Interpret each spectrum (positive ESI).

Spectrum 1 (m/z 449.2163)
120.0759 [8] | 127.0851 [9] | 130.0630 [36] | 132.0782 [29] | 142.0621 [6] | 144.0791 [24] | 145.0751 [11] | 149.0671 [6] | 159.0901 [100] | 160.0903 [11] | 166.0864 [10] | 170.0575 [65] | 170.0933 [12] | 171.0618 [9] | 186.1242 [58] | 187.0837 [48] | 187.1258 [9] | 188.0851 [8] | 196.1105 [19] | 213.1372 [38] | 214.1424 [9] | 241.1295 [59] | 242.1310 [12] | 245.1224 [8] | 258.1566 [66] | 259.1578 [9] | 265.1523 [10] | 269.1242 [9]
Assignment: Best ion formula, uncertain: C25H29N4O4+. It comes off at 5.6 min.
Fragment ions: m/z 142.0621 C5H8N3O2+; m/z 145.0751 C9H9N2+; m/z 166.0864 C9H12NO2+; m/z 170.0933 C7H12N3O2+; m/z 186.1242 C8H16N3O2+; m/z 187.0837 C6H11N4O3+; m/z 213.1372 C14H17N2+; m/z 241.1295 C10H17N4O3+; m/z 269.1242 C11H17N4O4+ (loss of C14H12)

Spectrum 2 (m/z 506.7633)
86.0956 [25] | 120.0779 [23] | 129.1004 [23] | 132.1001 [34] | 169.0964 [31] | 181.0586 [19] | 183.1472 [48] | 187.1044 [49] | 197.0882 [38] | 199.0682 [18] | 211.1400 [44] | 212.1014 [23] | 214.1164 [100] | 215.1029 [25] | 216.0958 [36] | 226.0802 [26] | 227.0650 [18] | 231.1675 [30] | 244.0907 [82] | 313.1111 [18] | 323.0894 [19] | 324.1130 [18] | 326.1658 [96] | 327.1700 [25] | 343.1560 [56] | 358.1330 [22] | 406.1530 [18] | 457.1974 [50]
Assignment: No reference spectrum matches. No confident formula. Low-mass fragments fit 86.0956 C5H12N+. It comes off at 5.7 min.

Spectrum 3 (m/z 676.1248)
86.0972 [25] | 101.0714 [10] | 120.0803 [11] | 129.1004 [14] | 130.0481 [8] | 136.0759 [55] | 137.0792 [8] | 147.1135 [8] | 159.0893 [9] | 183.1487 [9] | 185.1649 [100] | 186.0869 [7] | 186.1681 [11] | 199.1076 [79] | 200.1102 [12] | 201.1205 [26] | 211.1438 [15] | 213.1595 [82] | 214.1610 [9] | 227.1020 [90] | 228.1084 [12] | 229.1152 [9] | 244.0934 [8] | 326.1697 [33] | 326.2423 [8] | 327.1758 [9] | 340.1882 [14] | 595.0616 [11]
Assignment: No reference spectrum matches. No confident formula. Low-mass fragments fit 101.0714 C4H9N2O+, 86.0972 C5H12N+. It comes off at 5.7 min.

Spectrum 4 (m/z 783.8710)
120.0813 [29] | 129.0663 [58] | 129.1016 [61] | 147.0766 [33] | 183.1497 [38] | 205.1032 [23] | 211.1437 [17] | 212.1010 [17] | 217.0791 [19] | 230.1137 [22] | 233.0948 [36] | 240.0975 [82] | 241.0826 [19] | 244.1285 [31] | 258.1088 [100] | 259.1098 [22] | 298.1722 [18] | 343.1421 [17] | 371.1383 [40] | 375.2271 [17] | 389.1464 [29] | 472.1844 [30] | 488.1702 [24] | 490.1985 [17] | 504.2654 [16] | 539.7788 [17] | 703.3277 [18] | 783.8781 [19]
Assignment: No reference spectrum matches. No confident formula. It comes off at 5.7 min.

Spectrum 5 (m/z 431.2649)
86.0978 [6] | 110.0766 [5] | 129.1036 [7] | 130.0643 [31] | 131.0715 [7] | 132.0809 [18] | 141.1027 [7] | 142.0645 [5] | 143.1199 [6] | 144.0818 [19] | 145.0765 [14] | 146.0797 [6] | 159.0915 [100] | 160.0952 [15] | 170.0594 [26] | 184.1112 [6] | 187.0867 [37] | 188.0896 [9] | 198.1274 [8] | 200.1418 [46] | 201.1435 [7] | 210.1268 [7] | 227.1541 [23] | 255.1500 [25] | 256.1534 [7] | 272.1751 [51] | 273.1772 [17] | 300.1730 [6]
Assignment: Tentatively CCC(C)C(NC(=O)C(N)Cc1c[nH]c2ccccc12)C(=O)NC(CC(C)C)C(=O)O or a related isomer (C23H34N4O4, [M+H]+). It comes off at 5.7 min.
Candidates for C23H34N4O4 [M+H]+, with the chance of each: CCC(C)C(NC(=O)C(N)Cc1c[nH]c2ccccc12)C(=O)NC(CC(C)C)C(=O)O, p=0.12; CCC(C)C(NC(=O)C(CC(C)C)NC(=O)C(N)Cc1c[nH]c2ccccc12)C(=O)O, p=0.11; CCC(C)C(NC(=O)C(NC(=O)C(N)Cc1c[nH]c2ccccc12)C(C)CC)C(=O)O, p=0.09; CC(C)CC(NC(=O)C(CC(C)C)NC(=O)C(N)Cc1c[nH]c2ccccc12)C(=O)O, p=0.09; none of these, p=0.59
Fragment ions: m/z 86.0978 C5H12N+; m/z 130.0643 C9H8N+; m/z 131.0715 C6H11O3+; m/z 132.0809 C9H10N+; m/z 141.1027 C7H13N2O+; m/z 142.0645 C10H8N+; m/z 144.0818 C10H10N+; m/z 145.0765 C9H9N2+; m/z 159.0915 C10H11N2+; m/z 170.0594 C11H8NO+; m/z 184.1112 C13H14N+; m/z 187.0867 C11H11N2O+; m/z 198.1274 C14H16N+; m/z 210.1268 C15H16N+; m/z 227.1541 C15H19N2+; m/z 255.1500 C16H19N2O+ (loss of C7H16N2O3); m/z 272.1751 C16H22N3O+ (loss of C7H13NO3)

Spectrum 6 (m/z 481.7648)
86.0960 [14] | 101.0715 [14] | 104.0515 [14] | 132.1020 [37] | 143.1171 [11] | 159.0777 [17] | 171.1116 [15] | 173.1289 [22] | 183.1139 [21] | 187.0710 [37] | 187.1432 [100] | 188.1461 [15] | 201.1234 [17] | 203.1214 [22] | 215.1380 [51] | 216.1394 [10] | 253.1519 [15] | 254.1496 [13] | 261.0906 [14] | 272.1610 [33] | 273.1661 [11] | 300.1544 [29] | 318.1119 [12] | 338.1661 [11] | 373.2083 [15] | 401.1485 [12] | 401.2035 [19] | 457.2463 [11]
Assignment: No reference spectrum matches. No confident formula. Low-mass fragments fit 101.0715 C4H9N2O+, 86.0960 C5H12N+. It comes off at 5.8 min.

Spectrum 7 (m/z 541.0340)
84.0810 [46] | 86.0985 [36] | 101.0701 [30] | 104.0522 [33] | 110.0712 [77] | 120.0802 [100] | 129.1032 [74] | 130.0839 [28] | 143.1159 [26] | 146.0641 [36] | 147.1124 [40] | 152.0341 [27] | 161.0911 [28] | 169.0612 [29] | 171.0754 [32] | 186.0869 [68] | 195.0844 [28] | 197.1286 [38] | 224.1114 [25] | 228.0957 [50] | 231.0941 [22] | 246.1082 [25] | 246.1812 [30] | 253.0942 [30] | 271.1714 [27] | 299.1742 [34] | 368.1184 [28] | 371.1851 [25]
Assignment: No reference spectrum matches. No confident formula. Low-mass fragments fit 161.0911 C6H13N2O3+, 147.1124 C6H15N2O2+, 101.0701 C4H9N2O+, 84.0810 C5H10N+. It comes off at 5.8 min.

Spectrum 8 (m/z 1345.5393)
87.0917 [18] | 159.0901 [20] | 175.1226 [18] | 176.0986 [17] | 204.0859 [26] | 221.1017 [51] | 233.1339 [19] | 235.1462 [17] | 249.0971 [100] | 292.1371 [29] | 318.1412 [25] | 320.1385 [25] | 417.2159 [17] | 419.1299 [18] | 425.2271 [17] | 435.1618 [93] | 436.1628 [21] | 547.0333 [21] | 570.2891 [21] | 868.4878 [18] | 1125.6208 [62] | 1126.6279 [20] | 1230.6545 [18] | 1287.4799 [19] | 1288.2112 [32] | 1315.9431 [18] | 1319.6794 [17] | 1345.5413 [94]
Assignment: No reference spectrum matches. No confident formula. Low-mass fragments fit 87.0917 C4H11N2+. It comes off at 5.8 min.

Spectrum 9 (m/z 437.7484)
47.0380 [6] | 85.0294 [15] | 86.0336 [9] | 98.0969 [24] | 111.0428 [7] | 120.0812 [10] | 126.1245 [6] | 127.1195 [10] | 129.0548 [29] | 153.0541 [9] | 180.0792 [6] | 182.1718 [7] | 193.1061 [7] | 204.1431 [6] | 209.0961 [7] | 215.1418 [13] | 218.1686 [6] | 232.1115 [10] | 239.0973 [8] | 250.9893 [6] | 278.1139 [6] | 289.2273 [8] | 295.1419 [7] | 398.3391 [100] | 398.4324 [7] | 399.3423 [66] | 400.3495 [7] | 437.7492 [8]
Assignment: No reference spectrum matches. No confident formula. Low-mass fragments fit 98.0969 C6H12N+, 85.0294 C4H5O2+. It comes off at 5.9 min.

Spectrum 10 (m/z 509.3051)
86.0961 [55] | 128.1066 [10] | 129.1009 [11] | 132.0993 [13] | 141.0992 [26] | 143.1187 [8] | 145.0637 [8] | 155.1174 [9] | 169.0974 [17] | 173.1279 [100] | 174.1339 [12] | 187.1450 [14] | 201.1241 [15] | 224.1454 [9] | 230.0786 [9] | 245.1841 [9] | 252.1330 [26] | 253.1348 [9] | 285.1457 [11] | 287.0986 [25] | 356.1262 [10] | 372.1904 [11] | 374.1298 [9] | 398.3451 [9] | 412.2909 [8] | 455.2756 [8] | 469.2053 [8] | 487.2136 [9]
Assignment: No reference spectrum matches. No confident formula. Low-mass fragments fit 143.1187 C7H15N2O+, 86.0961 C5H12N+. It comes off at 5.9 min.

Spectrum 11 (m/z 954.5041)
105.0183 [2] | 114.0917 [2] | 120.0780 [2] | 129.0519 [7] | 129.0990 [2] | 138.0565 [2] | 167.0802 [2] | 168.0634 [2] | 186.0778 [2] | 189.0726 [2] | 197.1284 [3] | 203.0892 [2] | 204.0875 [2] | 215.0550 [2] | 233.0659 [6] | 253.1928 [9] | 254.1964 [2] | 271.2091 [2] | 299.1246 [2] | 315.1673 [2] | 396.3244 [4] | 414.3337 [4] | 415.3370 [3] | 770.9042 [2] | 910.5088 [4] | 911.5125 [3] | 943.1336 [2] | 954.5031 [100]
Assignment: Best ion formula, uncertain: C48H76NO18+. It comes off at 5.9 min.

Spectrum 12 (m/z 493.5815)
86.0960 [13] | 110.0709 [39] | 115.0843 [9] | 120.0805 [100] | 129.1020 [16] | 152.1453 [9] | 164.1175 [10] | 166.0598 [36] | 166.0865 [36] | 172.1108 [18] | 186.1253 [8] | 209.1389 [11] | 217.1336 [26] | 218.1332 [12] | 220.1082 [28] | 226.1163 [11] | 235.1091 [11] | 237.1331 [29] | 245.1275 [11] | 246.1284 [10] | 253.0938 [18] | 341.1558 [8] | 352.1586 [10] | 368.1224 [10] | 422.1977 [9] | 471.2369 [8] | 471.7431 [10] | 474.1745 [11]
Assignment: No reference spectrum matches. No confident formula. Low-mass fragments fit 86.0960 C5H12N+. It comes off at 6.0 min.

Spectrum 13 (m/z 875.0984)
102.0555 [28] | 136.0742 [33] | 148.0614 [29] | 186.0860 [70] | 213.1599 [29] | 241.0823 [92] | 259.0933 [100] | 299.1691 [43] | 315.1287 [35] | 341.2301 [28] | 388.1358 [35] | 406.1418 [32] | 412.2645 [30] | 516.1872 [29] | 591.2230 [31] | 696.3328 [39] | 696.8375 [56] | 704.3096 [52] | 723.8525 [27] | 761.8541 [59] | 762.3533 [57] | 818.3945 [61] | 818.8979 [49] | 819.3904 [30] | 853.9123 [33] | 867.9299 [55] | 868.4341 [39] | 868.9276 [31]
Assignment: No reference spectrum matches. No confident formula. Low-mass fragments fit 102.0555 C4H8NO2+. It comes off at 6.0 min.

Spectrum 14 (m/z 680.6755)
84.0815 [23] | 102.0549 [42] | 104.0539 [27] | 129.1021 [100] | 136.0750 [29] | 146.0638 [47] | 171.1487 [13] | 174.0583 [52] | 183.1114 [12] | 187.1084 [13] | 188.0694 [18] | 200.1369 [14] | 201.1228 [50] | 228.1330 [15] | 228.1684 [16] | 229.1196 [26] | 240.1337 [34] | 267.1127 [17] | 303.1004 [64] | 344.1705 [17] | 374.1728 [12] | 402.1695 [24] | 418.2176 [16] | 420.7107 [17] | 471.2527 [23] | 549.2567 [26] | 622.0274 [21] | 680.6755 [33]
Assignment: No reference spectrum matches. No confident formula. Low-mass fragments fit 102.0549 C4H8NO2+, 84.0815 C5H10N+. It comes off at 6.1 min.

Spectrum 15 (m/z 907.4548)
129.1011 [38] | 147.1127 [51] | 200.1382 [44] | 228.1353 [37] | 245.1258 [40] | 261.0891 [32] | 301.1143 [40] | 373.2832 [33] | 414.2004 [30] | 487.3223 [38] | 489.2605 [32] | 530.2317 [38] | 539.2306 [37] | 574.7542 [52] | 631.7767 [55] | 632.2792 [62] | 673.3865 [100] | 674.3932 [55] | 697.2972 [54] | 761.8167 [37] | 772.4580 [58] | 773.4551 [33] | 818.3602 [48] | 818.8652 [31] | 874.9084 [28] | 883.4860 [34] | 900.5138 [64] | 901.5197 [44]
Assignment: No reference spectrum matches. No confident formula. It comes off at 6.1 min.

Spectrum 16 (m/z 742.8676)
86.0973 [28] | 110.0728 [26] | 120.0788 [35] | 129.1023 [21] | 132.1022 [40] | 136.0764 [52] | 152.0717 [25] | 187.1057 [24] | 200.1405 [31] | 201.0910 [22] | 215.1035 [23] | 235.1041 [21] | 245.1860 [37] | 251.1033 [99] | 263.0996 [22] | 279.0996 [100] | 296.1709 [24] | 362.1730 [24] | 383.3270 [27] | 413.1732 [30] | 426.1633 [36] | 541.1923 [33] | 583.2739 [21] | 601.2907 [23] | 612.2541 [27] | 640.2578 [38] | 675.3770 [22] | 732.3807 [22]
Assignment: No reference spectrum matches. No confident formula. Low-mass fragments fit 152.0717 C8H10NO2+, 86.0973 C5H12N+. It comes off at 6.1 min.

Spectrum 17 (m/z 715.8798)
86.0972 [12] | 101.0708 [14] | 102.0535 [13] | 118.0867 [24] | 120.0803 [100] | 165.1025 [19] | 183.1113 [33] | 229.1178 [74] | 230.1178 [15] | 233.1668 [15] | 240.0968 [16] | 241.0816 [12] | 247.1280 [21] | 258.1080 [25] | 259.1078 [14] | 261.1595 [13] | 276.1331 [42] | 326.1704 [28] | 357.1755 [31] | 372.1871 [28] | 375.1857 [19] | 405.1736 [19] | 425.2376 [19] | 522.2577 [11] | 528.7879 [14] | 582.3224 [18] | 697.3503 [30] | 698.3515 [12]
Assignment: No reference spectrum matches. No confident formula. Low-mass fragments fit 118.0867 C5H12NO2+, 101.0708 C4H9N2O+, 86.0972 C5H12N+. It comes off at 6.1 min.

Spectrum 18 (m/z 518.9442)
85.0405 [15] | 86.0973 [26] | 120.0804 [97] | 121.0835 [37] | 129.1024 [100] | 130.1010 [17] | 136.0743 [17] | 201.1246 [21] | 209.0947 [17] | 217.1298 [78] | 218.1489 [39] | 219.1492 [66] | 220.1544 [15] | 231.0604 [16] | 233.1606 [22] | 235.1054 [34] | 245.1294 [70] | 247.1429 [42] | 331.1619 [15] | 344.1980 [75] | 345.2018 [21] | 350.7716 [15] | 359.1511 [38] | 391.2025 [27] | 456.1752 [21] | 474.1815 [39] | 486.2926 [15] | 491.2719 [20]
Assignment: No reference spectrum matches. No confident formula. Low-mass fragments fit 86.0973 C5H12N+, 85.0405 C3H5N2O+. It comes off at 6.2 min.

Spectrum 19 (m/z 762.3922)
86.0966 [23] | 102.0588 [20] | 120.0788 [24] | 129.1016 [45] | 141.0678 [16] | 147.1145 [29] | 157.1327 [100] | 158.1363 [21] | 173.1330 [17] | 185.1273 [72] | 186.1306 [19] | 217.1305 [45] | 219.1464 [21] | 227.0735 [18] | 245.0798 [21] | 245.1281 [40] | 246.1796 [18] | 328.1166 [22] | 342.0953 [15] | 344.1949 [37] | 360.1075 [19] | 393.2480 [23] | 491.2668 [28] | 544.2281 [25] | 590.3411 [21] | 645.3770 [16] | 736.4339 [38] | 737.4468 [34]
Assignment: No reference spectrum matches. No confident formula. Low-mass fragments fit 173.1330 C13H17+, 86.0966 C5H12N+. It comes off at 6.2 min.

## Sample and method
Organism: Solanum tuberosum
Mass spectrometer: maXis Impact
Treatment: Baked
Material: potato tuber
Strain: Russet Burbank
Method: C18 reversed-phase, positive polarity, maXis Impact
Flesh color: White
Title: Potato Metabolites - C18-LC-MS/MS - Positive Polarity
Tags: Potato metabolites
Accession: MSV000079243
